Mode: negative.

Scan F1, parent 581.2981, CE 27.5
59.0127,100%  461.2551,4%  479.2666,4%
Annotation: Formula candidates: C31H41N4O7- (score 0.10, explains 96%).

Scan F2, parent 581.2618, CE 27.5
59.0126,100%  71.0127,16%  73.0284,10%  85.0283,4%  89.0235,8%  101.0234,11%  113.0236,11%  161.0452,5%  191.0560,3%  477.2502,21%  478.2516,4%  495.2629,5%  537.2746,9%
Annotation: Formula candidates: C30H37N4O8- (score 0.12, explains 87%).

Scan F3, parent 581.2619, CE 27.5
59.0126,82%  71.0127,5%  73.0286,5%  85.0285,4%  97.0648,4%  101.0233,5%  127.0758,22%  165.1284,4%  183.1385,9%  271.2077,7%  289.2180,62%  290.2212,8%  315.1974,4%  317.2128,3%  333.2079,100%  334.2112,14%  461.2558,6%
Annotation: Formula candidates: C30H37N4O8- (score 0.10, explains 100%).

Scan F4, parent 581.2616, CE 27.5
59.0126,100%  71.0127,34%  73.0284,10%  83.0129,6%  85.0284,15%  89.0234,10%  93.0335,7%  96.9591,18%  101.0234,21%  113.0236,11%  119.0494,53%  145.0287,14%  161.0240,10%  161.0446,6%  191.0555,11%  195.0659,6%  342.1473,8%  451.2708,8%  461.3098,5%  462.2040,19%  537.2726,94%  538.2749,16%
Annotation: Formula candidates: C30H37N4O8- (score 0.08, explains 87%). Losses from the precursor: CO2 to 537.2726.

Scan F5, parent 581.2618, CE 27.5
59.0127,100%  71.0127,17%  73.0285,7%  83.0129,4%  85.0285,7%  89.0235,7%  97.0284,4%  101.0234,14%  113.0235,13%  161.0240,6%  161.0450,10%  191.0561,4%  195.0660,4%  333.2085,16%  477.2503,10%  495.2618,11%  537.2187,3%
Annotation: Formula candidates: C30H37N4O8- (score 0.10, explains 94%). Losses from the precursor: C3H2O3 to 495.2618.

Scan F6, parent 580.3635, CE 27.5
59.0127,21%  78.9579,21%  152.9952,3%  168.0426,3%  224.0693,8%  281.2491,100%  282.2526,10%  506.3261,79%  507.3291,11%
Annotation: A weak lead: LPC 18:1, C26H52NO7P, [M+CH3COO]-. Estimated probability 0.58.
Peak assignments: 224.0693 C7H15NO5P- | 281.2491 C18H33O2- | 506.3261 C25H49NO7P- (loss of C3H6O2)

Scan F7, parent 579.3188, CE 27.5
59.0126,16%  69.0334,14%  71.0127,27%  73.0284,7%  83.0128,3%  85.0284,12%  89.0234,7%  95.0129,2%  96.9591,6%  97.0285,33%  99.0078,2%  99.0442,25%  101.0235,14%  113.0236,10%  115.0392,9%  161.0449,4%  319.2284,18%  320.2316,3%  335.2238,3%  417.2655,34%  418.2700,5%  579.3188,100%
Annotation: Formula candidates: C32H43N4O6- (score 0.11, explains 93%). Losses from the precursor: C6H10O5 to 417.2655.

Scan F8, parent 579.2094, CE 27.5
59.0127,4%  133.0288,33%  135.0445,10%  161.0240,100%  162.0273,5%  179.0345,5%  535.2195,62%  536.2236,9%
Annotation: Formula candidates: C29H31N4O9- (score 0.11, explains 85%). Losses from the precursor: CO2 to 535.2195.

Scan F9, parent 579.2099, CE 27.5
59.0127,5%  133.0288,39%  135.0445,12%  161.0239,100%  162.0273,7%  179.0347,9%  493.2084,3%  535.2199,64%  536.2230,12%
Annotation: Formula candidates: C29H31N4O9- (score 0.11, explains 87%). Losses from the precursor: CO2 to 535.2199.

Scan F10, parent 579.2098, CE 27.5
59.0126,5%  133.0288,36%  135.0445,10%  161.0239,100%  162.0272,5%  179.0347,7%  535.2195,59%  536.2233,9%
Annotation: Formula candidates: C29H31N4O9- (score 0.11, explains 86%). Losses from the precursor: CO2 to 535.2195.

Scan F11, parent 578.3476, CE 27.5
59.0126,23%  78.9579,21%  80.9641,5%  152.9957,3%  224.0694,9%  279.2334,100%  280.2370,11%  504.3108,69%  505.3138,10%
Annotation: A weak lead: LPC 18:2, C26H50NO7P, [M+CH3COO]-. Estimated probability 0.50.
Peak assignments: 224.0694 C7H15NO5P- | 279.2334 C18H31O2- | 504.3108 C25H47NO7P- (loss of C3H6O2)

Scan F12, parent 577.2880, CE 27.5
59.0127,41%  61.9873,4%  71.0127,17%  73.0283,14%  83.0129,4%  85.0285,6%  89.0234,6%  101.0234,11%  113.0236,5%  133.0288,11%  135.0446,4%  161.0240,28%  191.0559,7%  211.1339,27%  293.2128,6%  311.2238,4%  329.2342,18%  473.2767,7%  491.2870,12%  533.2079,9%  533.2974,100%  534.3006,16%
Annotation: Formula candidates: C28H41N4O9- (score 0.10, explains 88%).

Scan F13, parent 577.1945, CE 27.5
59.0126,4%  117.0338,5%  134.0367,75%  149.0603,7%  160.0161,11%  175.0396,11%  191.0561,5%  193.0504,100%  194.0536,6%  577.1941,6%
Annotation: Formula candidates: C29H29N4O9- (score 0.08, explains 88%).

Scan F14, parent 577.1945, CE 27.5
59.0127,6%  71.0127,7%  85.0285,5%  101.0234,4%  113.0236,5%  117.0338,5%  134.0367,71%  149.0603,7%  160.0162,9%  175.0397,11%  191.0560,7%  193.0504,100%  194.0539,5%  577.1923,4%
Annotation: Formula candidates: C29H29N4O9- (score 0.08, explains 88%).

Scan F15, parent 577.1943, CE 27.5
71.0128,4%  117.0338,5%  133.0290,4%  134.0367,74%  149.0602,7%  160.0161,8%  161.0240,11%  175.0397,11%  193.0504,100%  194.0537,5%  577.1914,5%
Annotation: Formula candidates: C29H29N4O9- (score 0.10, explains 96%).

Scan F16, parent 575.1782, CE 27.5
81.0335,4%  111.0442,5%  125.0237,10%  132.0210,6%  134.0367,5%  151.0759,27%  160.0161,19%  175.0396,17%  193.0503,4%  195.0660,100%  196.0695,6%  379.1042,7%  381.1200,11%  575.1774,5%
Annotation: Formula candidates: C29H27N4O9- (score 0.12, explains 96%).

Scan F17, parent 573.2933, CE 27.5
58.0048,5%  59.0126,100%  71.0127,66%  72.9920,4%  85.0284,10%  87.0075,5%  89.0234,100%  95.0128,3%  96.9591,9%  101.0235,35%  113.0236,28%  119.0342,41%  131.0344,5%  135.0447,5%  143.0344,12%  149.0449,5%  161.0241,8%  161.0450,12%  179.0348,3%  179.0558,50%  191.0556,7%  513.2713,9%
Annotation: Formula candidates: C29H41N4O8- (score 0.11, explains 91%).

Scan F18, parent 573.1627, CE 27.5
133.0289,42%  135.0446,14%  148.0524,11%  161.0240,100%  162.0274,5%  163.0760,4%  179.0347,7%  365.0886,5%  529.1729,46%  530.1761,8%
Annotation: Formula candidates: C29H25N4O9- (score 0.11, explains 87%). Losses from the precursor: CO2 to 529.1729.

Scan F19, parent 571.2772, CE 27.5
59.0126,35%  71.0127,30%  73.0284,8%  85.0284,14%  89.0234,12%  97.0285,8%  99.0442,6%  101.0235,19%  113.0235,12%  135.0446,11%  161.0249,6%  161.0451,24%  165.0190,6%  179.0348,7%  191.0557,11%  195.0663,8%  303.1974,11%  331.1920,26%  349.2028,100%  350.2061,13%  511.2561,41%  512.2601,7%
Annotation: C28H43O12-; most likely C26H40O10 as [M+CH3COO]-. No structure assigned. Estimated probability 0.83.
Peak assignments: 135.0446 C8H7O2- | 161.0249 C9H5O3- | 161.0451 C6H9O5- | 165.0190 C8H5O4- | 179.0348 C9H7O4- | 191.0557 C7H11O6- | 195.0663 C10H11O4- | 303.1974 C19H27O3- | 331.1920 C20H27O4- | 349.2028 C20H29O5- | 511.2561 C26H39O10- (loss of C2H4O2)

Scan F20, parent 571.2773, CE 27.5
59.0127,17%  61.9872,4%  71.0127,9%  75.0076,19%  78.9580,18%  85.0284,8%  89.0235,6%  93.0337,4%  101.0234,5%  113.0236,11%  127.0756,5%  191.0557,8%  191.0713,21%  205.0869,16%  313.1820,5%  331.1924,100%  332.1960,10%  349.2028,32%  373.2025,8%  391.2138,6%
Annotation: Formula candidates: C29H39N4O8- (score 0.09, explains 91%).

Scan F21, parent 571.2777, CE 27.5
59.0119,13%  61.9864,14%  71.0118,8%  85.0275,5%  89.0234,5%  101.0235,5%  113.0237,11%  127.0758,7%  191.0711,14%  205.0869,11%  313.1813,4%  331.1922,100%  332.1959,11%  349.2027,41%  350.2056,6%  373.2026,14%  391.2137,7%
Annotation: Formula candidates: C29H39N4O8- (score 0.09, explains 79%).

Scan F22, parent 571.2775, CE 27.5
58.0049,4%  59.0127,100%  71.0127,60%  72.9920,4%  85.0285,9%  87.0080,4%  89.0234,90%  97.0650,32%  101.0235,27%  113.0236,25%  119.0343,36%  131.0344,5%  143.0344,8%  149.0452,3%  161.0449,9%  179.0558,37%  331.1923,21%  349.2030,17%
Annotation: Formula candidates: C29H39N4O8- (score 0.10, explains 94%).

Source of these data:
Source given for the study: Solidago canadensis
Mass spectrometer: Q Exactive
Study: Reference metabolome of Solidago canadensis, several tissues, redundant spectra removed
